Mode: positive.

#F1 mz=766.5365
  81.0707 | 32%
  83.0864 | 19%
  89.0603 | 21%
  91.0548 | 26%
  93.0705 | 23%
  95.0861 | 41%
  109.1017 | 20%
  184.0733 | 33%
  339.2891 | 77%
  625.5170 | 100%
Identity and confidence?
Composition C43H77NO8P+; not identified further. Class: Glycerophospholipids. (p = 1.00). It comes off at 0.7 min.
Peak formulas, by exact mass: 81.0707 = C6H9+; 83.0864 = C6H11+; 91.0548 = C7H7+; 93.0705 = C7H9+; 95.0861 = C7H11+; 109.1017 = C8H13+; 184.0733 = C5H15NO4P+

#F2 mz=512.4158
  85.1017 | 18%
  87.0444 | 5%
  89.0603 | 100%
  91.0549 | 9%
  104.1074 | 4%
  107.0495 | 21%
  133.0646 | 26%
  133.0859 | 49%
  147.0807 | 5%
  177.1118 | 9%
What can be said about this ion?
Ion formula probably C26H58NO8+. The call may need more than this one scan. (p = 0.67). It comes off at 0.8 min.
Peak formulas, by exact mass: 85.1017 = C6H13+; 87.0444 = C4H7O2+; 89.0603 = C4H9O2+; 91.0549 = C7H7+; 107.0495 = C7H7O+; 133.0646 = C9H9O+; 133.0859 = C6H13O3+; 147.0807 = C10H11O+
Chance of each structure for C26H54O8 [M+NH4]+: Dodecylheptaglycol, CCCCCCCCCCCCOCCOCCOCCOCCOCCOCCOCCO: 45%; other: 55%

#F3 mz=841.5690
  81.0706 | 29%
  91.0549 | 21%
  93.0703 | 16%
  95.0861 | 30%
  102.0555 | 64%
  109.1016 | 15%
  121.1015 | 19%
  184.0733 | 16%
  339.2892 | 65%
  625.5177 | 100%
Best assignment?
Ion formula probably C45H82N2O10P+. Another ion of the same compound would help confirm this. (p = 0.69). It comes off at 0.7 min.
Peak formulas, by exact mass: 81.0706 = C6H9+; 91.0549 = C7H7+; 93.0703 = C7H9+; 95.0861 = C7H11+; 102.0555 = C4H8NO2+; 109.1016 = C8H13+; 121.1015 = C9H13+; 184.0733 = C5H15NO4P+

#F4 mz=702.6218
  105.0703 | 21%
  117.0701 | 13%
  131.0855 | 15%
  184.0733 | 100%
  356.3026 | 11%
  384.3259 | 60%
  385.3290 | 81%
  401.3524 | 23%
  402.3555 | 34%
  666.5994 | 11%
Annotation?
Small ions: 117.0701 C9H9+, 105.0703 C8H9+. It comes off at 0.7 min.

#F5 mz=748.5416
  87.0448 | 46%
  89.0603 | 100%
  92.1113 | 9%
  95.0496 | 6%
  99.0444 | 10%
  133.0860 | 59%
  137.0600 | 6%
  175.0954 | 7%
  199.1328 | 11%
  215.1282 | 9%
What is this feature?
Likely formula C36H74O14 ([M+NH4]+, ion C36H78NO14+). (p = 0.74). It comes off at 0.5 min.
Peak formulas, by exact mass: 87.0448 = C4H7O2+; 89.0603 = C4H9O2+; 95.0496 = C6H7O+; 99.0444 = C5H7O2+; 133.0860 = C6H13O3+; 137.0600 = C8H9O2+; 199.1328 = C11H19O3+; 215.1282 = C11H19O4+
Chance of each structure for C36H74O14 [M+NH4]+: CCCCCCCCCCOCCOCCOCCOCCOCCOCCOCCOCCOCCOCCOCCOCCOCCO: 48%; other: 52%

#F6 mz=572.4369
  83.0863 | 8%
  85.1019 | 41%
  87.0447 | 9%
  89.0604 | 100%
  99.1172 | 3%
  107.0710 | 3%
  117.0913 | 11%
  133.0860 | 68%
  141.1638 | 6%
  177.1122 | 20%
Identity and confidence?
[M+NH4]+ of C28H58O10; a weak lead is CCCCCCCCCCOCCOCCOCCOCCOCCOCCOCCOCCOCCO or something close to it. (p = 0.52). It comes off at 0.8 min.
Peak formulas, by exact mass: 83.0863 = C6H11+; 85.1019 = C6H13+; 87.0447 = C4H7O2+; 89.0604 = C4H9O2+; 117.0913 = C6H13O2+; 133.0860 = C6H13O3+; 141.1638 = C10H21+; 177.1122 = C8H17O4+
Chance of each structure for C28H58O10 [M+NH4]+: CCCCCCCCCCOCCOCCOCCOCCOCCOCCOCCOCCOCCO: 32%; CC(C)CCCCCCCOCCOCCOCCOCCOCCOCCOCCOCCOCCO: 4%; other: 64%

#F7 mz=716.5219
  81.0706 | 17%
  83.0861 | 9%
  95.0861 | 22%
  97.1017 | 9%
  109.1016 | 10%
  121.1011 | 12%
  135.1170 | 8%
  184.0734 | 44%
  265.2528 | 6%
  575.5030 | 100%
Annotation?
Composition C39H75NO8P+; not identified further. (p = 1.00). It comes off at 0.7 min.
Peak formulas, by exact mass: 81.0706 = C6H9+; 83.0861 = C6H11+; 95.0861 = C7H11+; 97.1017 = C7H13+; 109.1016 = C8H13+; 121.1011 = C9H13+; 135.1170 = C10H15+; 184.0734 = C5H15NO4P+; 265.2528 = C18H33O+

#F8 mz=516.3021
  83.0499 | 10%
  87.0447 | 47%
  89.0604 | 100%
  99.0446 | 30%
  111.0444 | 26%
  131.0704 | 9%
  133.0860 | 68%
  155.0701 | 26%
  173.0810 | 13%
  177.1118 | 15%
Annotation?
Ion formula probably C22H46NO12+. (p = 0.69). It comes off at 0.6 min.
Peak formulas, by exact mass: 83.0499 = C5H7O+; 87.0447 = C4H7O2+; 89.0604 = C4H9O2+; 99.0446 = C5H7O2+; 111.0444 = C6H7O2+; 131.0704 = C6H11O3+; 133.0860 = C6H13O3+; 155.0701 = C8H11O3+; 173.0810 = C8H13O4+
Chance of each structure for C22H42O12 [M+NH4]+: OCCOCCOCCOCCOC1COC2C(OCCOCCOCCOCCO)COC12: 28%; O=C(CCCCC(=O)OCCOCCOCCOCCO)OCCOCCOCCOCCO: 6%; OCCOCCOCCOCCOCCOC1COC2C(OCCOCCOCCO)COC12 (in silico): 3%; other: 63%

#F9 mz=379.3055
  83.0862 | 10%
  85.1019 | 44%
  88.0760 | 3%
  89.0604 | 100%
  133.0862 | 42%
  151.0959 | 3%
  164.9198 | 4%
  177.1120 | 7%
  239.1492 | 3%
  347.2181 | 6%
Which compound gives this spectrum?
[M+H]+ of C20H42O6; a weak lead is 2-[2-[2-[2-(2-decoxyethoxy)ethoxy]ethoxy]ethoxy]ethanol, CCCCCCCCCCOCCOCCOCCOCCOCCO or something close to it. (p = 0.51). It comes off at 0.8 min.
Peak formulas, by exact mass: 83.0862 = C6H11+; 85.1019 = C6H13+; 89.0604 = C4H9O2+; 133.0862 = C6H13O3+; 177.1120 = C8H17O4+
Chance of each structure for C20H42O6 [M+H]+: 2-[2-[2-[2-(2-decoxyethoxy)ethoxy]ethoxy]ethoxy]ethanol, CCCCCCCCCCOCCOCCOCCOCCOCCO: 37%; CCCCCCC(C)CCOCCOCCOCCOCCOCCO: 6%; other: 57%

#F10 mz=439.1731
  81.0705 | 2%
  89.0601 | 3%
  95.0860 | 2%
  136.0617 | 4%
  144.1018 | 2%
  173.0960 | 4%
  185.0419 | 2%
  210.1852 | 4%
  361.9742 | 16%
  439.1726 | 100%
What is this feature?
Ion formula probably C23H28NaO7+. It comes off at 0.7 min.

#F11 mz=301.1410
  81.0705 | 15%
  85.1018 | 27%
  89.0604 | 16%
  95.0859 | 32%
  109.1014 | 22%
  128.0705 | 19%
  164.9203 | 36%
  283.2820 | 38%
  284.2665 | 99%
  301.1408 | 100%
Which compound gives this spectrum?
Composition C16H22NaO4+; not identified further. Another ion of the same compound would help confirm this. It comes off at 0.8 min.

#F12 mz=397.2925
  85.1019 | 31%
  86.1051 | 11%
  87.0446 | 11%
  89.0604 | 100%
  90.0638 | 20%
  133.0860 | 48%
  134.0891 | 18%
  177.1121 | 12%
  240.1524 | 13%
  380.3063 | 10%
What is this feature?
Small ions: 89.0604 C4H9O2+, 87.0446 C4H7O2+, 85.1019 C6H13+. Commonly read as 89.0604 (polyethylene glycol unit), though other structures fit. It comes off at 0.5 min.

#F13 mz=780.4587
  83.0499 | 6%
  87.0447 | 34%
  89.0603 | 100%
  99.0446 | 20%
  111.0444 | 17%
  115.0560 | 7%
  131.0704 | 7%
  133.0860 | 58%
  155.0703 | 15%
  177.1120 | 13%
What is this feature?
Small ions: 131.0704 C6H11O3+, 111.0444 C6H7O2+, 99.0446 C5H7O2+, 89.0603 C4H9O2+, 87.0447 C4H7O2+, 83.0499 C5H7O+. Commonly read as 89.0603 (polyethylene glycol unit), though other structures fit. It comes off at 0.5 min.

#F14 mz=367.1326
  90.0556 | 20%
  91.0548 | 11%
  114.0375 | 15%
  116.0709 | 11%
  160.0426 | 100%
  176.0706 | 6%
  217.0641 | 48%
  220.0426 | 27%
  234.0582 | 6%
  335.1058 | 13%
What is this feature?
Likely COC(=O)C(NC(=O)Cc1ccccc1)C1NC(C(=O)O)C(C)(C)S1 (C17H22N2O5S, [M+H]+). Class: Carboxylic acids and derivatives. (p = 0.72). It comes off at 0.6 min.
Peak formulas, by exact mass: 90.0556 = C3H8NO2+; 91.0548 = C7H7+ benzyl/tropylium; 114.0375 = C5H8NS+; 116.0709 = C5H10NO2+; 160.0426 = C6H10NO2S+ (piece *C1NC(C(=O)O)C(C)(C)S1); 176.0706 = C10H10NO2+; 217.0641 = C8H13N2O3S+
Chance of each structure for C17H22N2O5S [M+H]+: COC(=O)C(NC(=O)Cc1ccccc1)C1NC(C(=O)O)C(C)(C)S1: 72%; other: 28%

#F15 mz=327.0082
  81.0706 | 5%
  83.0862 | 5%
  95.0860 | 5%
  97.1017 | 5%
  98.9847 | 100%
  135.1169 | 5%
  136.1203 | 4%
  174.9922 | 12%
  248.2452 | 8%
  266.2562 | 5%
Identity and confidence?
Likely formula C9H18Cl3O4P ([M+H]+, ion C9H19Cl3O4P+). It comes off at 0.8 min.

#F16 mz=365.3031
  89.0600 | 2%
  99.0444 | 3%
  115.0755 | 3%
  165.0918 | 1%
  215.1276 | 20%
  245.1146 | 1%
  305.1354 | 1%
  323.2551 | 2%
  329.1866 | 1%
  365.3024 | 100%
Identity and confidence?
Small ions: 165.0918 C10H13O2+, 115.0755 C6H11O2+, 99.0444 C5H7O2+, 89.0600 C4H9O2+. It comes off at 0.6 min.

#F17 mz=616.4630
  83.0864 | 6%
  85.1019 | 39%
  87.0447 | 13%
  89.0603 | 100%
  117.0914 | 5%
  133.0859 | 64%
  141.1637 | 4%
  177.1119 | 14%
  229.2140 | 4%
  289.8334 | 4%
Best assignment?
[M+NH4]+ of C30H62O11; a weak lead is CCCCCCCCCCOCCOCCOCCOCCOCCOCCOCCOCCOCCOCCO or something close to it. (p = 0.52). It comes off at 0.8 min.
Peak formulas, by exact mass: 83.0864 = C6H11+; 85.1019 = C6H13+; 87.0447 = C4H7O2+; 89.0603 = C4H9O2+; 117.0914 = C6H13O2+; 133.0859 = C6H13O3+
Chance of each structure for C30H62O11 [M+NH4]+: CCCCCCCCCCOCCOCCOCCOCCOCCOCCOCCOCCOCCOCCO: 37%; other: 63%

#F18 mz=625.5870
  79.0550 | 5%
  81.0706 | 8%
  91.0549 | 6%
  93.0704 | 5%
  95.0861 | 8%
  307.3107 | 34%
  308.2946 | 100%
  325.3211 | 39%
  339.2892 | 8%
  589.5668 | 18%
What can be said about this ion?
Composition C38H77N2O4+; not identified further. It comes off at 0.7 min.

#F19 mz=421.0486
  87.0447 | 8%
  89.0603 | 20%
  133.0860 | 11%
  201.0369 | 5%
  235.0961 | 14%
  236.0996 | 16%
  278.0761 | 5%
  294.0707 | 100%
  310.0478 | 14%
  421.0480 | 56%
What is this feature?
Small ions: 89.0603 C4H9O2+, 87.0447 C4H7O2+. Commonly read as 89.0603 (polyethylene glycol unit), though other structures fit. It comes off at 0.6 min.

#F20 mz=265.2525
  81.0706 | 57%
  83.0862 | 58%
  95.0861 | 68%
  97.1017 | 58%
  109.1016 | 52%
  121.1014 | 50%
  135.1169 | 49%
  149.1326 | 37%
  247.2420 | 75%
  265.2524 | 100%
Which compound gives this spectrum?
Composition C18H33O+; not identified further. May be an in-source fragment. (p = 1.00). It comes off at 0.8 min.
Peak formulas, by exact mass: 81.0706 = C6H9+; 83.0862 = C6H11+; 95.0861 = C7H11+; 97.1017 = C7H13+; 109.1016 = C8H13+; 121.1014 = C9H13+; 135.1169 = C10H15+; 149.1326 = C11H17+; 265.2524 = precursor

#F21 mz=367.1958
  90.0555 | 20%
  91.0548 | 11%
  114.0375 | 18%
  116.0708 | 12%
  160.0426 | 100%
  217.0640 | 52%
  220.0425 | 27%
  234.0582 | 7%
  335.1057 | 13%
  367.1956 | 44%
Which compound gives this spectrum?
Small ions: 116.0708 C5H10NO2+, 91.0548 C7H7+, 90.0555 C3H8NO2+. It comes off at 0.6 min.

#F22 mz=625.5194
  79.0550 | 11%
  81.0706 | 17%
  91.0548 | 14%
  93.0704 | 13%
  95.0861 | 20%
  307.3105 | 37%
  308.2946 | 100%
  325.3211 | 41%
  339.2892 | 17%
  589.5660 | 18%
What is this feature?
Ion formula probably C41H69O4+. A better scan would help confirm this. Much of the strong signal is not assigned to this ion. It comes off at 0.7 min.

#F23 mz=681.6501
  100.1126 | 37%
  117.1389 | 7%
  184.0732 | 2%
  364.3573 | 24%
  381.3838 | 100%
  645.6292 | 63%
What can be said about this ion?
Composition C42H85N2O4+; not identified further. It comes off at 0.7 min.

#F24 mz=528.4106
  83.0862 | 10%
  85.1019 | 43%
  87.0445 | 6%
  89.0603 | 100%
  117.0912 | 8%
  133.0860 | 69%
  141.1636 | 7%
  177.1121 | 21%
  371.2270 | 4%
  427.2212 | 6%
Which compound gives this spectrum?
[M+NH4]+ of C26H54O9; a weak lead is CCCCCCCCCCOCCOCCOCCOCCOCCOCCOCCOCCO or something close to it. (p = 0.69). It comes off at 0.8 min.
Peak formulas, by exact mass: 83.0862 = C6H11+; 85.1019 = C6H13+; 87.0445 = C4H7O2+; 89.0603 = C4H9O2+; 117.0912 = C6H13O2+; 133.0860 = C6H13O3+; 141.1636 = C10H21+; 177.1121 = C8H17O4+
Chance of each structure for C26H54O9 [M+NH4]+: CCCCCCCCCCOCCOCCOCCOCCOCCOCCOCCOCCO: 69%; other: 31%

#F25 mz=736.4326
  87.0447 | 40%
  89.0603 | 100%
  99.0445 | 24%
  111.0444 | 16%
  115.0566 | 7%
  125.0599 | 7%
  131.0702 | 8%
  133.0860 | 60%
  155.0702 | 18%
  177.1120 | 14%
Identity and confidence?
Likely formula C32H62O17 ([M+NH4]+, ion C32H66NO17+). (p = 0.87). It comes off at 0.5 min.
Peak formulas, by exact mass: 87.0447 = C4H7O2+; 89.0603 = C4H9O2+; 99.0445 = C5H7O2+; 111.0444 = C6H7O2+; 125.0599 = C7H9O2+; 131.0702 = C6H11O3+; 133.0860 = C6H13O3+; 155.0702 = C8H11O3+; 177.1120 = C8H17O4+
Chance of each structure for C32H62O17 [M+NH4]+: OCCOCCOCCOCCOCCOCCOCCOC1COC2C(OCCOCCOCCOCCOCCOCCO)COC12 (in silico): 12%; other: 88%

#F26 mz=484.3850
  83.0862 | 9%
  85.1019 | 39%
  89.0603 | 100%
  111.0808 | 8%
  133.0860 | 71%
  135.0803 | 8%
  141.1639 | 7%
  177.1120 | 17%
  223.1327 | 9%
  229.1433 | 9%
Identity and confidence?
[M+NH4]+ of C24H50O8; a weak lead is CCCCCCCCCCOCCOCCOCCOCCOCCOCCOCCO or something close to it. Class: Organooxygen compounds. (p = 0.52). It comes off at 0.6 min.
Peak formulas, by exact mass: 83.0862 = C6H11+; 85.1019 = C6H13+; 89.0603 = C4H9O2+; 111.0808 = C7H11O+; 133.0860 = C6H13O3+; 135.0803 = C9H11O+; 141.1639 = C10H21+; 177.1120 = C8H17O4+
Chance of each structure for C24H50O8 [M+NH4]+: CCCCCCCCCCOCCOCCOCCOCCOCCOCCOCCO: 36%; other: 64%

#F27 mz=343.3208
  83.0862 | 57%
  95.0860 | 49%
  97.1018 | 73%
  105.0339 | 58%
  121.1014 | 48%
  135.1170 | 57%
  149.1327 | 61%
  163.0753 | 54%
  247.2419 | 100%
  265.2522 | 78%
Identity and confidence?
Likely formula C21H42O3 ([M+H]+, ion C21H43O3+). (p = 0.99). It comes off at 0.8 min.
Peak formulas, by exact mass: 83.0862 = C6H11+; 95.0860 = C7H11+; 97.1018 = C7H13+; 121.1014 = C9H13+; 135.1170 = C10H15+; 149.1327 = C11H17+

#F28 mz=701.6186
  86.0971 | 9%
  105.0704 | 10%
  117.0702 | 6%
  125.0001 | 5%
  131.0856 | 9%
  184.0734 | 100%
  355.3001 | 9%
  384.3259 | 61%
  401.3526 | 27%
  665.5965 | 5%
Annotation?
Small ions: 131.0856 C10H11+, 117.0702 C9H9+, 105.0704 C8H9+, 86.0971 C5H12N+. It comes off at 0.7 min.

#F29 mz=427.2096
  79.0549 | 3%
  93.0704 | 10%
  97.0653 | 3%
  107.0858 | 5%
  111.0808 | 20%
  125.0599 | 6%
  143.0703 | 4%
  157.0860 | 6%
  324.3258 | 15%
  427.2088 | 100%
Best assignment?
Likely formula C23H32O6 ([M+Na]+, ion C23H32NaO6+). Another ion of the same compound would help confirm this. (p = 0.81). It comes off at 0.6 min.
Peak formulas, by exact mass: 79.0549 = C6H7+; 93.0704 = C7H9+; 97.0653 = C6H9O+; 107.0858 = C8H11+; 111.0808 = C7H11O+; 125.0599 = C7H9O2+; 143.0703 = C7H11O3+; 157.0860 = C8H13O3+; 427.2088 = precursor

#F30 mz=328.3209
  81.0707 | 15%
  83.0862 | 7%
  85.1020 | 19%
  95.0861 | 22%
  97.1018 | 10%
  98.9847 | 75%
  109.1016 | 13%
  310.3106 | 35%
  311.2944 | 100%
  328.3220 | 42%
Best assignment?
Composition C20H42NO2+; not identified further. It comes off at 0.7 min.

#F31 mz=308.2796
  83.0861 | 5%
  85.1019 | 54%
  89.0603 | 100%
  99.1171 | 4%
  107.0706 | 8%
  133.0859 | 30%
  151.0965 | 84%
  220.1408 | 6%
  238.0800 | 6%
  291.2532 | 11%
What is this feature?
[M+NH4]+ of C16H34O4; a weak lead is 2-[2-(2-decoxyethoxy)ethoxy]ethanol, CCCCCCCCCCOCCOCCOCCO or something close to it. (p = 0.52). It comes off at 0.8 min.
Peak formulas, by exact mass: 83.0861 = C6H11+; 85.1019 = C6H13+; 99.1171 = C7H15+; 107.0706 = C4H11O3+; 151.0965 = C6H15O4+; 291.2532 = C16H35O4+
Chance of each structure for C16H34O4 [M+NH4]+: 2-[2-(2-decoxyethoxy)ethoxy]ethanol, CCCCCCCCCCOCCOCCOCCO: 44%; 2-[2-[2-(8-methylnonoxy)ethoxy]ethoxy]ethanol, CC(C)CCCCCCCOCCOCCOCCO: 11%; other: 45%

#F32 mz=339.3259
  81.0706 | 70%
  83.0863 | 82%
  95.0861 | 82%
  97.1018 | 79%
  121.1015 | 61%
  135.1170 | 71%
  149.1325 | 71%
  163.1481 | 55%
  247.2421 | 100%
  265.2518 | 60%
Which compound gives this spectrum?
Composition C22H43O2+; not identified further. (p = 1.00). It comes off at 0.8 min.
Peak formulas, by exact mass: 81.0706 = C6H9+; 83.0863 = C6H11+; 95.0861 = C7H11+; 97.1018 = C7H13+; 121.1015 = C9H13+; 135.1170 = C10H15+; 149.1325 = C11H17+; 163.1481 = C12H19+

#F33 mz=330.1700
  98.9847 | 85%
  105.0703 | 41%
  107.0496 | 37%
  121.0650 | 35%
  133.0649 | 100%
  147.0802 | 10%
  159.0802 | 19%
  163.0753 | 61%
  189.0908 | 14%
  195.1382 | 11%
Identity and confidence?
[M+NH4]+ of C19H20O4; a weak lead is c1cc(OCC2CO2)ccc1Cc1ccc(OCC2CO2)cc1 or something close to it. (p = 0.57). It comes off at 0.8 min.
Peak formulas, by exact mass: 105.0703 = C8H9+; 107.0496 = C7H7O+; 121.0650 = C8H9O+; 133.0649 = C9H9O+; 147.0802 = C10H11O+; 159.0802 = C11H11O+; 163.0753 = C10H11O2+; 195.1382 = C12H19O2+
Chance of each structure for C19H20O4 [M+NH4]+: c1cc(OCC2CO2)ccc1Cc1ccc(OCC2CO2)cc1: 15%; c1ccc(OCC2CO2)c(Cc2ccccc2OCC2CO2)c1: 12%; c1ccc(OCC2CO2)c(Cc2ccc(OCC3CO3)cc2)c1: 7%; other: 66%

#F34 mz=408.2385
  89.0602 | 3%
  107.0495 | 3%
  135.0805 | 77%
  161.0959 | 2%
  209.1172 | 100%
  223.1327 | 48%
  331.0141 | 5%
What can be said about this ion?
[M+NH4]+ of C22H30O6; best candidate, uncertain: COCC(O)COc1ccc(C(C)(C)c2ccc(OCC(O)CO)cc2)cc1. (p = 0.61). It comes off at 0.6 min.
Peak formulas, by exact mass: 135.0805 = C9H11O+; 209.1172 = C12H17O3+
Chance of each structure for C22H30O6 [M+NH4]+: COCC(O)COc1ccc(C(C)(C)c2ccc(OCC(O)CO)cc2)cc1: 61%; COC(CO)COc1ccc(C(C)(C)c2ccc(OCC(O)CO)cc2)cc1: 5%; other: 34%

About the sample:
Organism or sample type: Homo sapiens
MS platform: Exactive (Thermo Scientific)
Strain: HepG2
Treatment: palmitate
Material: hepatoma cells
Extract: chloroform/methanol
Data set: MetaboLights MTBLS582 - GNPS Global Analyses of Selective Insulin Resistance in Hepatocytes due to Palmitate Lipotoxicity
